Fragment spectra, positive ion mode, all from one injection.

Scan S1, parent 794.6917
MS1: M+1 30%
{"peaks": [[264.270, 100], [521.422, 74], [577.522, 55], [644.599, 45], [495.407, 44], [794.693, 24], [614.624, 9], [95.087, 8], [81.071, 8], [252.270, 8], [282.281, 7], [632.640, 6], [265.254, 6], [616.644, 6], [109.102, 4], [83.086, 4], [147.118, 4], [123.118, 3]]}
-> Tentative composition C48H92NO7+. RT 13.9 min. Energy setting: 25.

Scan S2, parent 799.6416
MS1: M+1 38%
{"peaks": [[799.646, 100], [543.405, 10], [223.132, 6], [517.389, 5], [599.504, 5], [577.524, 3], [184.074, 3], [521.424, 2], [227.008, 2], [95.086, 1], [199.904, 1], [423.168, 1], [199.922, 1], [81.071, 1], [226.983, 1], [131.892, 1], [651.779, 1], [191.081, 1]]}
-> Fragments with one fitting formula: 95.086 C7H11+, 81.071 C6H9+. RT 13.9 min. Energy setting: 25.

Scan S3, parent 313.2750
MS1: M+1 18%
{"peaks": [[313.275, 100, "C19H37O3+ (precursor)"], [271.228, 41], [95.087, 24, "C7H11+"], [109.102, 17, "C8H13+"], [81.071, 16, "C6H9+"], [97.102, 15, "C7H13+"], [83.087, 14, "C6H11+"], [217.196, 12], [295.231, 10], [277.218, 9], [85.102, 9, "C6H13+"], [121.102, 8, "C9H13+"], [111.118, 8, "C8H15+"], [123.118, 7, "C9H15+"], [235.206, 7], [253.217, 6], [225.223, 6, "C15H29O+ (C4H8O2 lost)"], [135.118, 6, "C10H15+"]]}
-> The ion is C19H37O3+. (p = 0.99). RT 13.9 min. Energy setting: 25.

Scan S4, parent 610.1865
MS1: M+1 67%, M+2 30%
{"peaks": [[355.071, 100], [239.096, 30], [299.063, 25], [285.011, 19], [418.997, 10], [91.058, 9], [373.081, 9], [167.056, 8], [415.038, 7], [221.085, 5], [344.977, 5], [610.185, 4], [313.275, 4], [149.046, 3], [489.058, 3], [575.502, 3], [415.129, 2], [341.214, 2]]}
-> Reads as siloxane background ion. (p = 0.95). RT 13.9 min. Energy setting: 25.

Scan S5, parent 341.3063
{"peaks": [[341.308, 100, "C21H41O3+ (precursor)"], [299.259, 73], [91.058, 49], [95.086, 31, "C7H11+"], [97.102, 30, "C7H13+"], [81.071, 28, "C6H9+"], [83.087, 27, "C6H11+"], [111.118, 27, "C8H15+"], [263.239, 21, "C18H31O+ (C3H10O2 lost)"], [109.102, 21, "C8H13+"], [281.249, 18, "C18H33O2+ (C3H8O lost)"], [245.227, 18], [299.064, 17], [85.102, 15, "C6H13+"], [253.254, 14, "C17H33O+ (C4H8O2 lost)"], [324.988, 14], [123.118, 13, "C9H15+"], [235.244, 13, "C17H31+"]]}
-> Ion C21H41O3+, likely [M+H]+ of C21H40O3; structure open. (p = 0.82). RT 13.9 min. Energy setting: 25.

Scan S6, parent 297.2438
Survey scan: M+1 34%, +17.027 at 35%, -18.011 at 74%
{"peaks": [[279.233, 100], [95.086, 32, "C7H11+"], [261.223, 29, "C18H29O+ (2 H2O lost)"], [81.071, 25, "C6H9+"], [256.264, 23], [121.102, 21, "C9H13+"], [243.213, 18, "C18H27+ (3 H2O lost)"], [135.118, 16, "C10H15+"], [109.102, 15, "C8H13+"], [297.243, 14, "C18H33O3+ (precursor)"], [251.238, 13], [141.128, 13, "C9H17O+"], [133.102, 11, "C10H13+"], [83.087, 11, "C6H11+"], [169.160, 10, "C11H21O+"], [233.228, 10, "C17H29+ (CH2O2 + H2O lost)"], [97.066, 9, "C6H9O+"], [155.144, 9, "C10H19O+"]]}
-> The ion is C18H33O3+. (p = 1.00). RT 13.9 min. Energy setting: 25.

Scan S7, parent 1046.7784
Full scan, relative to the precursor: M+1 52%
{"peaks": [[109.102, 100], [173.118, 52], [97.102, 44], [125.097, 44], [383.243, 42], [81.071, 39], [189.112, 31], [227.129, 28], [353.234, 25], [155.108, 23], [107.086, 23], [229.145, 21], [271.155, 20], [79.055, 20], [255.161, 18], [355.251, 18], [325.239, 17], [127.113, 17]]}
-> Fragments with one fitting formula: 155.108 C9H15O2+, 127.113 C8H15O+, 125.097 C8H13O+, 109.102 C8H13+, 107.086 C8H11+, 97.102 C7H13+, 81.071 C6H9+, 79.055 C6H7+. RT 13.9 min. Energy setting: 25.

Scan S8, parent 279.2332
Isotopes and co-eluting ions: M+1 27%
{"peaks": [[279.233, 100, "C18H31O2+ (precursor)"], [149.024, 94], [80.949, 42], [95.086, 40, "C7H11+"], [81.071, 36, "C6H9+"], [121.102, 27, "C9H13+"], [261.222, 27], [109.102, 24, "C8H13+"], [123.118, 21, "C9H15+"], [135.117, 18, "C10H15+"], [243.212, 16, "C18H27+ (2 H2O lost)"], [107.086, 14, "C8H11+"], [93.071, 13, "C7H9+"], [219.058, 13], [137.133, 12, "C10H17+"], [141.128, 11, "C9H17O+"], [149.097, 9, "C10H13O+"], [219.212, 9, "C16H27+ (C2H4O2 lost)"]]}
-> The ion is C18H31O2+. Likely class: Fatty Acyls. (p = 1.00). RT 13.9 min. Energy setting: 25.

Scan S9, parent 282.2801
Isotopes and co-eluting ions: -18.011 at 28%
{"peaks": [[282.280, 100, "C18H36NO+ (precursor)"], [247.242, 21], [265.253, 18], [97.102, 14, "C7H13+"], [95.087, 11, "C7H11+"], [83.086, 9, "C6H11+"], [81.071, 8, "C6H9+"], [135.117, 8, "C10H15+"], [149.133, 7, "C11H17+"], [121.102, 6, "C9H13+"], [114.092, 6, "C6H12NO+"], [109.102, 5, "C8H13+"], [128.108, 5, "C7H14NO+"], [163.149, 5], [111.117, 5, "C8H15+"], [97.066, 4, "C6H9O+"], [90.978, 4], [125.097, 4, "C8H13O+"]]}
-> The ion is C18H36NO+. Likely class: Fatty Acyls. (p = 1.00). RT 13.9 min. Energy setting: 25.

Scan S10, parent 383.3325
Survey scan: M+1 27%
{"peaks": [[383.332, 100, "C27H43O+ (precursor)"], [81.071, 3, "C6H9+"], [365.321, 1], [157.102, 1, "C12H13+"], [95.086, 1, "C7H11+"], [247.244, 1, "C18H31+"], [109.102, 1, "C8H13+"], [163.149, 1, "C12H19+"], [107.050, 1, "C7H7O+"], [135.117, 1, "C10H15+"], [90.978, 1]]}
-> [M+H]+ of C27H42O; best candidate, uncertain: 3,5-cholestadien-7-one, CC(C)CCCC(C)C1CCC2C3C(=O)C=C4C=CCCC4(C)C3CCC12C. Likely class: Steroids and steroid derivatives. (p = 0.51). RT 14.0 min. Energy setting: 25.
Ranked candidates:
3,5-cholestadien-7-one, CC(C)CCCC(C)C1CCC2C3C(=O)C=C4C=CCCC4(C)C3CCC12C as [M+H]+, p=0.51
CC(C)CCCC(C)C1CCC2C3=CC=C4CC(=O)CCC4(C)C3CCC21C as [M+H]+, p=0.13
7-Oxocholesterol, CC(C)CCCC(C)C1CCC2C3C(=O)C=C4CC(O)CCC4(C)C3CCC12C as [M+H-H2O]+, p=0.04
CC(C)CCCC(C)C1CCC2C3C(C=O)=C4C=CCCC4(C)C3CCC12C as [M+H]+, p=0.04
other, p=0.28

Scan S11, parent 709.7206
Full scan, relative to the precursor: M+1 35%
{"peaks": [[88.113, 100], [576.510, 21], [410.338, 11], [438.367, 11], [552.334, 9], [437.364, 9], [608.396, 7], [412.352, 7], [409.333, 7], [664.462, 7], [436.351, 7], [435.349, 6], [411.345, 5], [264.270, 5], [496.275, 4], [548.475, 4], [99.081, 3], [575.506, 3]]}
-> Fragments with one fitting formula: 88.113 C5H14N+. Candidate ion formulas, none certain: C45H93N2O3+ 0.09. RT 14.0 min. Energy setting: 25.

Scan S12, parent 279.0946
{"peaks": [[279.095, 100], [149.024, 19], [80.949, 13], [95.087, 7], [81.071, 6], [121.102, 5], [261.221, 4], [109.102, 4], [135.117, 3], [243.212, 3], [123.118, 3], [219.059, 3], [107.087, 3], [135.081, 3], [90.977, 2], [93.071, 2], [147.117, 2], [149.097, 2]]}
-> Tentative composition C18H16OP+. This scan alone may not settle the call. The spectrum may be mixed. RT 14.0 min. Energy setting: 25.

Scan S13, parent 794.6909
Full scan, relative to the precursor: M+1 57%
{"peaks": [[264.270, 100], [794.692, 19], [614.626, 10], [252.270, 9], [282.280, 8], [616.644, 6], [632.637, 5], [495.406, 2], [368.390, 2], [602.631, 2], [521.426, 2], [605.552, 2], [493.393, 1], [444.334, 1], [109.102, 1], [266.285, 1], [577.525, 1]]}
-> The ion is C48H92NO7+. RT 14.0 min. Energy setting: 25.

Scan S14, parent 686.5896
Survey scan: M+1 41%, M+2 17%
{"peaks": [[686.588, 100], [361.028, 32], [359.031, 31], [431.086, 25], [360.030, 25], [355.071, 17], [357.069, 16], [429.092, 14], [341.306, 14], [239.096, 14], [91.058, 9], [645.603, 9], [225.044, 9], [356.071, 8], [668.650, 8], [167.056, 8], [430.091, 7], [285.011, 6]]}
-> Tentative composition C42H81KNO3+. Another ion of the same compound would help confirm this. RT 14.0 min. Energy setting: 25.

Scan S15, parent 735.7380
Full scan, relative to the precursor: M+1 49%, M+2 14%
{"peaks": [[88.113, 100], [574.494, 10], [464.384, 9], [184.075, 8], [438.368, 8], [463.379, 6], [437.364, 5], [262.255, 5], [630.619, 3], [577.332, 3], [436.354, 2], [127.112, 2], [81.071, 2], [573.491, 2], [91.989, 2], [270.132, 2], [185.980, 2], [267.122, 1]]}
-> Fragments with one fitting formula: 88.113 C5H14N+. Candidate ion formulas, none certain: C47H95N2O3+ 0.32. RT 14.0 min. Energy setting: 25.

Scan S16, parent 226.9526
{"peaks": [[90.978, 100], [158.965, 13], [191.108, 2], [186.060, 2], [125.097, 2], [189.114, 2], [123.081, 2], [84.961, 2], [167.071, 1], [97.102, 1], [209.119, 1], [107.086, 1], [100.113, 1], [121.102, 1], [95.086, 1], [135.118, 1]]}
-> Likely salt cluster ion: C3HO4F3Na3+. (p = 0.97) The spectrum may be mixed. RT 14.0 min. Energy setting: 25.

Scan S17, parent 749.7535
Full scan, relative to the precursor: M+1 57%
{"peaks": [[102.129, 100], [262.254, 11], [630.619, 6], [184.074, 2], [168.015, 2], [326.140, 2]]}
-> Fragments with one fitting formula: 102.129 C6H16N+. Candidate ion formulas, none certain: C48H97N2O3+ 0.17. RT 14.0 min. Energy setting: 25.

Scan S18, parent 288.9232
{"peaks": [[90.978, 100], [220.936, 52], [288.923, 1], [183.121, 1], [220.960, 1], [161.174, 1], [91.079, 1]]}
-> Reads as inorganic or metal-containing ion. (p = 0.65). RT 14.0 min. Energy setting: 25.

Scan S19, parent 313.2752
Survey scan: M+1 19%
{"peaks": [[313.275, 100, "C19H37O3+ (precursor)"], [271.227, 44], [95.087, 24, "C7H11+"], [81.071, 17, "C6H9+"], [109.102, 17, "C8H13+"], [97.102, 14, "C7H13+"], [217.196, 13, "C16H25+ (C3H12O3 lost)"], [90.978, 13], [83.087, 13, "C6H11+"], [123.118, 12, "C9H15+"], [111.118, 12, "C8H15+"], [235.207, 12, "C16H27O+ (C3H10O2 lost)"], [295.228, 11], [85.102, 10, "C6H13+"], [277.217, 8], [121.102, 8, "C9H13+"], [137.133, 7, "C10H17+"], [253.218, 7, "C16H29O2+ (C3H8O lost)"]]}
-> The ion is C19H37O3+. (p = 0.99). RT 14.0 min. Energy setting: 25.

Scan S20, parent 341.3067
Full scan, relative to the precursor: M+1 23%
{"peaks": [[341.308, 100, "C21H41O3+ (precursor)"], [299.259, 71], [95.086, 37, "C7H11+"], [97.102, 33, "C7H13+"], [245.227, 30], [81.071, 29, "C6H9+"], [109.102, 29, "C8H13+"], [263.238, 27], [83.086, 26, "C6H11+"], [111.118, 19, "C8H15+"], [281.248, 18], [267.196, 18], [123.118, 17, "C9H15+"], [253.254, 17], [90.978, 15], [85.102, 12, "C6H13+"], [161.134, 11, "C12H17+"], [137.132, 10]]}
-> The ion is C21H41O3+. May be an in-source fragment. (p = 0.99). RT 14.0 min. Energy setting: 25.

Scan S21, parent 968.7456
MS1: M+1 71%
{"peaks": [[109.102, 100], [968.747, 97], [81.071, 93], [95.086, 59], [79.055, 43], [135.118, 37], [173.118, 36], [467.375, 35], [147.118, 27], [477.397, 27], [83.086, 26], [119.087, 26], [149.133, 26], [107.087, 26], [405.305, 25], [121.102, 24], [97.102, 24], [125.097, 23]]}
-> Fragments with one fitting formula: 149.133 C11H17+, 147.118 C11H15+, 135.118 C10H15+, 125.097 C8H13O+, 121.102 C9H13+, 119.087 C9H11+, 109.102 C8H13+, 107.087 C8H11+, 97.102 C7H13+, 95.086 C7H11+, 83.086 C6H11+, 81.071 C6H9+, 79.055 C6H7+. RT 14.0 min. Energy setting: 25.

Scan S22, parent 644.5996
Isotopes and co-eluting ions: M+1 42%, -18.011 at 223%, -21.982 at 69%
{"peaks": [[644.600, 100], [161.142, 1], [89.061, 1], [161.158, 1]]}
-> A weak lead: Cer 40:1;O2, C40H79NO3, [M+Na]+. This scan alone may not settle the call. (p = 0.68). RT 14.0 min. Energy setting: 25.

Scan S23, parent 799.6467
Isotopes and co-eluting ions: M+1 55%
{"peaks": [[799.646, 100, "C48H88NaO7+ (precursor)"], [517.388, 4], [195.100, 4, "C9H16NaO3+"], [515.373, 4, "C30H52NaO5+"], [627.536, 3, "C39H72NaO4+"], [605.555, 2], [543.405, 1, "C32H56NaO5+"], [184.074, 1, "C9H12O4+•"], [199.901, 1], [489.359, 1, "C28H50NaO5+"], [109.102, 1, "C8H13+"], [493.387, 1], [495.406, 1, "C28H56NaO5+"]]}
-> Tentative composition C48H88NaO7+. (p = 0.62). RT 14.1 min. Energy setting: 25.

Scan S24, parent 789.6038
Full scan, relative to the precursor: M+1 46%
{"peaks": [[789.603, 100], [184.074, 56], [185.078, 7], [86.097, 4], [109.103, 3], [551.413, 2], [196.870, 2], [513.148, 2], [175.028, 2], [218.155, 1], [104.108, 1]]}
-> Fragments with one fitting formula: 109.103 C8H13+, 86.097 C5H12N+. RT 14.1 min. Energy setting: 25.

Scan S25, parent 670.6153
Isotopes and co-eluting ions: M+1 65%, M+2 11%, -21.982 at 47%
{"peaks": [[670.613, 100, "C42H81NNaO3+ (precursor)"], [606.622, 7, "C40H80NO2+ (C2HNaO lost)"], [348.294, 2, "C22H38NO2+"], [652.612, 1], [312.273, 1], [90.038, 1], [264.269, 1, "C16H35NNa+"], [588.610, 1], [266.286, 1, "C18H36N+"], [634.603, 1], [412.365, 1]]}
-> Likely the lipid Cer 42:2;O2 (C42H81NO3, [M+Na]+). Another ion of the same compound would help confirm this. (p = 0.87). RT 14.1 min. Energy setting: 25.

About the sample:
Instrument: Thermo Q Exactive Plus Orbitrap
Run type: pooled QC
Method: positive mode, reversed phase C18
Sample: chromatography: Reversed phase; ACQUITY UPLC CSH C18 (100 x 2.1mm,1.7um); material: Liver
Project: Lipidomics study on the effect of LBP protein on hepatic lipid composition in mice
